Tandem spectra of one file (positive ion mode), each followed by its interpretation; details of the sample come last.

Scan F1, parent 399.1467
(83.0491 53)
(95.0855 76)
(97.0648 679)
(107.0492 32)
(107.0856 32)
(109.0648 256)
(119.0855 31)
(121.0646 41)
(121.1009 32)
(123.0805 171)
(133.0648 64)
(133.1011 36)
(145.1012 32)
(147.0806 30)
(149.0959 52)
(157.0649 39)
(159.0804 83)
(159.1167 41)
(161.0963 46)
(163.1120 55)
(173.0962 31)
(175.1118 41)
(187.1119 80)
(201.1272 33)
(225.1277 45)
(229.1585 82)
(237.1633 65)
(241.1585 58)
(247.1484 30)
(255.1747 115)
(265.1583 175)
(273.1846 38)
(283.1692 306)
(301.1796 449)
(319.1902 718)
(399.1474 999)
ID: Mass differences fit SO3 to 319.1902. Low-mass fragments fit 163.1120 C11H15O+, 159.1167 C12H15+, 149.0959 C10H13O+, 123.0805 C8H11O+, 109.0648 C7H9O+, 97.0648 C6H9O+, 95.0855 C7H11+, 83.0491 C5H7O+. Formula candidates: C19H27O7S+ 0.26. RT 9.8 min.

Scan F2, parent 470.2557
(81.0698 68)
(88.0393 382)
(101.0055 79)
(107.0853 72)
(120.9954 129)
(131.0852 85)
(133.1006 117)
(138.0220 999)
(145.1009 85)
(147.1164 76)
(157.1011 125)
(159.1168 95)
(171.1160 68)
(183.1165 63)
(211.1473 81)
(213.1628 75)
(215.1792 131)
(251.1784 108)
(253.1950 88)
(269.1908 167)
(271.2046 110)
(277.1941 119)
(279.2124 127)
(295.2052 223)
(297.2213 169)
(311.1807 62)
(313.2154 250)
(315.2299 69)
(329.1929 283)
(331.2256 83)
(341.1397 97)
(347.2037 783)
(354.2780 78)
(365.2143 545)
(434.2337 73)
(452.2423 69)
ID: Low-mass fragments fit 159.1168 C12H15+, 157.1011 C12H13+, 147.1164 C11H15+, 145.1009 C11H13+, 133.1006 C10H13+, 131.0852 C10H11+, 107.0853 C8H11+, 88.0393 C3H6NO2+. Formula candidates: C24H40NO6S+ 0.60. RT 9.7 min.

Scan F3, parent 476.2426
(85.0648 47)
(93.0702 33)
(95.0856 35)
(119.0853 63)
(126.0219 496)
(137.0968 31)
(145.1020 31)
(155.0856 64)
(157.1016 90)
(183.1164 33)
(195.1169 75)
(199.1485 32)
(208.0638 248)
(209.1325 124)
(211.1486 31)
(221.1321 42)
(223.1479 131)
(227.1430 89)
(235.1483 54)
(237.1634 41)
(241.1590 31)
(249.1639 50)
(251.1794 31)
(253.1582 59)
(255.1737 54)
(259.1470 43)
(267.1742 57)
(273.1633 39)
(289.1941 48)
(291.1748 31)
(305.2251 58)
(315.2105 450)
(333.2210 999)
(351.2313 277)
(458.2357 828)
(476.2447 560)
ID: Low-mass fragments fit 157.1016 C12H13+, 155.0856 C12H11+, 119.0853 C9H11+. RT 9.7 min.

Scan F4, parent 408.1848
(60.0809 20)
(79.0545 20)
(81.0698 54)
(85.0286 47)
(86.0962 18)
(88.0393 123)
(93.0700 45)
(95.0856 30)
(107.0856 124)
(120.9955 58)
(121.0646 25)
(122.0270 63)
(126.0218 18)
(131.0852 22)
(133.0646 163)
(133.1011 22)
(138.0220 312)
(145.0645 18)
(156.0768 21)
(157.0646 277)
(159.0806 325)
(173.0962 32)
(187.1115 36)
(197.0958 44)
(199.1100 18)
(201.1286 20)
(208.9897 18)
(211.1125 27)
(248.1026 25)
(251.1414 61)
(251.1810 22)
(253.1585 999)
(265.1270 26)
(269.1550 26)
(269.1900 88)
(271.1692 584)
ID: Low-mass fragments fit 107.0856 C8H11+, 88.0393 C3H6NO2+, 81.0698 C6H9+. Formula candidates: C21H30NO5S+ 0.20. RT 9.6 min.

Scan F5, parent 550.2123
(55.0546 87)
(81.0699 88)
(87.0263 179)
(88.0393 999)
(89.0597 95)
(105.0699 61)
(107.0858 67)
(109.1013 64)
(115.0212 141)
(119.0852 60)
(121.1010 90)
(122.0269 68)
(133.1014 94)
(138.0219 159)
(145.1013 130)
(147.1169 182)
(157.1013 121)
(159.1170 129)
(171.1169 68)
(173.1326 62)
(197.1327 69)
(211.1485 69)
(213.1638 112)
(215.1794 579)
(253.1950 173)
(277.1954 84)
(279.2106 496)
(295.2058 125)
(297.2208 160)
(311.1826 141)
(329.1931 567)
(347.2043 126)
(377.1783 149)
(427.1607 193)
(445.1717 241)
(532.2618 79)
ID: Low-mass fragments fit 159.1170 C12H15+, 157.1013 C12H13+, 147.1169 C11H15+, 145.1013 C11H13+, 133.1014 C10H13+, 121.1010 C9H13+, 89.0597 C4H9O2+, 88.0393 C3H6NO2+. RT 9.9 min.

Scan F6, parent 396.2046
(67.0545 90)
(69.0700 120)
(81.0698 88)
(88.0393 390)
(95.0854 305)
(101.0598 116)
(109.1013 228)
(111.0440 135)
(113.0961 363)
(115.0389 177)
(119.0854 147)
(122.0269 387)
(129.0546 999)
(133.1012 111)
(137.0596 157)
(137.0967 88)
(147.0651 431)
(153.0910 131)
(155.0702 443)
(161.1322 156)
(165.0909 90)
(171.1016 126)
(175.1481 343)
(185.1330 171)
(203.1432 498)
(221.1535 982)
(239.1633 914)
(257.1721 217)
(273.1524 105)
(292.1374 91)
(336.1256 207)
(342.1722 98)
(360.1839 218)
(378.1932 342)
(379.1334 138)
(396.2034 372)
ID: Mass differences fit H2O to 378.1932, 2 H2O to 360.1839. Low-mass fragments fit 155.0702 C8H11O3+, 147.0651 C6H11O4+, 129.0546 C6H9O3+, 115.0389 C5H7O3+, 113.0961 C7H13O+, 109.1013 C8H13+, 95.0854 C7H11+, 88.0393 C3H6NO2+. Formula candidates: C17H34NO7S+ 0.50; C19H31N3O4P+ 0.11. Top candidate: [M+H]+ of C17H33NO7S. RT 9.8 min.

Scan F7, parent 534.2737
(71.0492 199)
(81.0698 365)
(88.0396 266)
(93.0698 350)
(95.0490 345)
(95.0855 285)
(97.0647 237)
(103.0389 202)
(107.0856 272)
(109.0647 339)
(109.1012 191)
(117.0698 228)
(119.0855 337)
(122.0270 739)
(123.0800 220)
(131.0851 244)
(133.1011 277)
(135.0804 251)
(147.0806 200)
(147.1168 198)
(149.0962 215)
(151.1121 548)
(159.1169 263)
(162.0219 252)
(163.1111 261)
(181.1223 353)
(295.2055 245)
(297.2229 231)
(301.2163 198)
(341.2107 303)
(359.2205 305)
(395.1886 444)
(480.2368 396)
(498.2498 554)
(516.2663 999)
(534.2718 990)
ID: Low-mass fragments fit 151.1121 C10H15O+, 133.1011 C10H13+, 119.0855 C9H11+, 109.0647 C7H9O+, 95.0855 C7H11+, 95.0490 C6H7O+, 93.0698 C7H9+, 81.0698 C6H9+. RT 9.9 min.

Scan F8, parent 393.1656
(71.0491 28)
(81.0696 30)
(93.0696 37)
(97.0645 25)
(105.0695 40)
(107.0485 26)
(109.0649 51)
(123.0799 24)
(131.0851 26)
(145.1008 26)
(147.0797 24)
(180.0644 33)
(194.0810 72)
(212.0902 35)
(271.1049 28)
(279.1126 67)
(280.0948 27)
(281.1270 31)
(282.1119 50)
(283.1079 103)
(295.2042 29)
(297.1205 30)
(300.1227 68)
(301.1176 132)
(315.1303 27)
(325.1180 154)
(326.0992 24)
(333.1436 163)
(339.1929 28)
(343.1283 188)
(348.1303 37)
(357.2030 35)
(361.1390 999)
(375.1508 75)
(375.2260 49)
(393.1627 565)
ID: Mass differences fit CH4O to 361.1390. Low-mass fragments fit 109.0649 C7H9O+. Formula candidates: C19H25N2O7+ 0.37. RT 9.8 min.

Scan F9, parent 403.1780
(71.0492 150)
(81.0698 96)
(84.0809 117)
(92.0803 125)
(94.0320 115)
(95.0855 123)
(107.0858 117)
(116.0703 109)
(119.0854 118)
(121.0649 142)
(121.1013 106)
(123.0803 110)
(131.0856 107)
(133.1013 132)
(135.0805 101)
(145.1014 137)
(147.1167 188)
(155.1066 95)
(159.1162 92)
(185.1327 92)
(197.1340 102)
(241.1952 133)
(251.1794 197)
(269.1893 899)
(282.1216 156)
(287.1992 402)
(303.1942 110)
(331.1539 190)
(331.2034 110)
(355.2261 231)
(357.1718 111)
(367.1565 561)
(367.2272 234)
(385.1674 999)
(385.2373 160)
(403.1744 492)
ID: Mass differences fit H2O to 385.1674, 2 H2O to 367.1565, CH2O2 to 357.1718. Low-mass fragments fit 147.1167 C11H15+, 145.1014 C11H13+, 133.1013 C10H13+, 121.0649 C8H9O+, 119.0854 C9H11+, 107.0858 C8H11+, 95.0855 C7H11+, 71.0492 C4H7O+. Formula candidates: C22H28ClN2O3+ 0.16. RT 9.6 min.

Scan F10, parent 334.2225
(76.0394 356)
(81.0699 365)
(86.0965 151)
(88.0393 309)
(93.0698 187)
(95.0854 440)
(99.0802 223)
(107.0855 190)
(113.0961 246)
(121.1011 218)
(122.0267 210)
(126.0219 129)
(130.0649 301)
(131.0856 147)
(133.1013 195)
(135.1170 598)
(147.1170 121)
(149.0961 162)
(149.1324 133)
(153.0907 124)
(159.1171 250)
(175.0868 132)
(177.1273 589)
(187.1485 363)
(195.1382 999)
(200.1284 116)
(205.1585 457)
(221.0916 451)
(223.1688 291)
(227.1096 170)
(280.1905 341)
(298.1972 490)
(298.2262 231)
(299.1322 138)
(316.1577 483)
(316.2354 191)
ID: Mass differences fit 3 H2O to 280.1905. Ion formula C16H32NO6+; adduct and structure open. This ion alone may not settle the call. Confidence 0.93. RT 9.7 min.

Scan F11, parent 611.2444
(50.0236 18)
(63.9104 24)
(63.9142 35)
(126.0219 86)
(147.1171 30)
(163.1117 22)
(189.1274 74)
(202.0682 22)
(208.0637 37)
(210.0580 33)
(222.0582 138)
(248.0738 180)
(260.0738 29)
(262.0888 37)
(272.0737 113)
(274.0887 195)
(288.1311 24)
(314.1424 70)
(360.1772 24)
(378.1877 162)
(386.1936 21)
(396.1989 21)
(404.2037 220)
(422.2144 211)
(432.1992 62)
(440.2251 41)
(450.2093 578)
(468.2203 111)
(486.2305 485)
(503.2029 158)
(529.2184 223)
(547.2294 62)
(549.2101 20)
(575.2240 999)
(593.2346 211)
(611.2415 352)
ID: Mass differences fit H2O to 593.2346, 2 H2O to 575.2240. RT 9.8 min.

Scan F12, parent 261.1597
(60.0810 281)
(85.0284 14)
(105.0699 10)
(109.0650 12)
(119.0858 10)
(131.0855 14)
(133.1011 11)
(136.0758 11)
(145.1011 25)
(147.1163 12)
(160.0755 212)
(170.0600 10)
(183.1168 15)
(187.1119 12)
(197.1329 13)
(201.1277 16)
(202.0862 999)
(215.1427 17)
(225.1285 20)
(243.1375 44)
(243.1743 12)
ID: Mass differences fit C3H9N to 202.0862. Likely COC(=O)C(Cc1c[nH]c2ccccc12)[N+](C)(C)C (C15H21N2O2, [M]+). Class: Carboxylic acids and derivatives. Confidence 0.70. RT 9.8 min.
Structure candidates for C15H21N2O2 [M]+, most likely first: 0.70 COC(=O)C(Cc1c[nH]c2ccccc12)[N+](C)(C)C | 0.30 other

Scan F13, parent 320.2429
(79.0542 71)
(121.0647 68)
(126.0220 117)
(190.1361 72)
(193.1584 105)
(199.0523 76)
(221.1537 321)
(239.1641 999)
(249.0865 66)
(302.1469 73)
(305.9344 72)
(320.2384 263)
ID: Low-mass fragments fit 79.0542 C6H7+. Formula candidates: C16H34NO5+ 0.56. RT 9.8 min.

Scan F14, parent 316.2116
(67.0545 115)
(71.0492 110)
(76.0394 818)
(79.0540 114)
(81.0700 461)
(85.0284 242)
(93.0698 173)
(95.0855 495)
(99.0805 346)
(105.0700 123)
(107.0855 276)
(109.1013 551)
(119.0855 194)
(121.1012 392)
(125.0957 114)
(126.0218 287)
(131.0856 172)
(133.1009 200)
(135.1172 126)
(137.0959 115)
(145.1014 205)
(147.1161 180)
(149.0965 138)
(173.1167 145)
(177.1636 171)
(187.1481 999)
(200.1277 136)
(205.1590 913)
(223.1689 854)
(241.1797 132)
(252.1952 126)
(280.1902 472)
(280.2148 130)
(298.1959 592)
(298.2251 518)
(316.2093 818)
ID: Mass differences fit 2 H2O to 280.1902, CH2O2 + H2O to 252.1952, C2H5NO2 to 241.1797. Low-mass fragments fit 121.1012 C9H13+, 109.1013 C8H13+, 107.0855 C8H11+, 99.0805 C6H11O+, 95.0855 C7H11+, 85.0284 C4H5O2+, 81.0700 C6H9+, 76.0394 C2H6NO2+. Formula candidates: C16H30NO5+ 0.66. Top candidate: [M+H]+ of C16H29NO5. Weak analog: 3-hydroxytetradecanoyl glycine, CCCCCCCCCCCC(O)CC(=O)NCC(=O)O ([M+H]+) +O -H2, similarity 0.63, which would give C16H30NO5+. RT 9.7 min.

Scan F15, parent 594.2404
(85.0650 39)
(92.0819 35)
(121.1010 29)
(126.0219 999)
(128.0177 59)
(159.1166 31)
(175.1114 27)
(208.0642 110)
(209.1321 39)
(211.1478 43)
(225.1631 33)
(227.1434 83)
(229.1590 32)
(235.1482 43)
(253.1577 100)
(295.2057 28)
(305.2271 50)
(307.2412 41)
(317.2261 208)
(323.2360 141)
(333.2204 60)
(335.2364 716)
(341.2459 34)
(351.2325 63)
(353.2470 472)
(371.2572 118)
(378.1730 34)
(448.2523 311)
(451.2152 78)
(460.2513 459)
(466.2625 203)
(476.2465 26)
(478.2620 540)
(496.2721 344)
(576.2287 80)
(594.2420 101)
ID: Ion C26H44NO10S2+, likely [M+H]+ of C26H43NO10S2; structure open. Class: Steroids and steroid derivatives. Confidence 0.78. RT 9.8 min.

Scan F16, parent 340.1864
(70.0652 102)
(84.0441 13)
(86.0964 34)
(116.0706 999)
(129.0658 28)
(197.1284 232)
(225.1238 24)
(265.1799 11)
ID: [M+H]+ of C16H25N3O5; a weak lead is CCC(C)C(NC(=O)C1CCC(=O)N1)C(=O)N1CCCC1C(=O)O or something close to it. Confidence 0.60. RT 9.8 min.
Structure candidates for C16H25N3O5 [M+H]+, most likely first: 0.60 CCC(C)C(NC(=O)C1CCC(=O)N1)C(=O)N1CCCC1C(=O)O | 0.11 CC(C)CC(NC(=O)C1CCC(=O)N1)C(=O)N1CCCC1C(=O)O | 0.29 other

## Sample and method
Organism: Homo sapiens
Method: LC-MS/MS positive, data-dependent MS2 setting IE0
Material: meconium
Study: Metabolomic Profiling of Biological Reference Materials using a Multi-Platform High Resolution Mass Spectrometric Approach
Keywords: Metabolomics, Biofluid
